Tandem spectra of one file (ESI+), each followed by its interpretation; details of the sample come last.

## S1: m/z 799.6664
(184.016, 100%)[C7H7NO3P+] (739.608, 17%)[C43H84N2O5P+ loss of C3H8O]
(740.619, 5%) (781.705, 17%)
Tentatively the lipid SM 41:2;O2 (C46H91N2O6P, [M+H]+). This scan alone may not settle the call. Confidence 0.69. RT = 1388 s

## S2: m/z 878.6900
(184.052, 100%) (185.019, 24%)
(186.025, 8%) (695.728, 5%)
Tentatively the lipid PC O-44:6 (C52H94NO7P, [M+H]+). The selected precursor is its M+2 isotope peak. Confidence 0.59. RT = 1391 s

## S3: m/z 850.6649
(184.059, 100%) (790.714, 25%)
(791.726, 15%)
Composition C50H93NO7P+; not identified further. This scan alone may not settle the call. RT = 1388 s

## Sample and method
MS platform: LTQ Velos ETD
Sample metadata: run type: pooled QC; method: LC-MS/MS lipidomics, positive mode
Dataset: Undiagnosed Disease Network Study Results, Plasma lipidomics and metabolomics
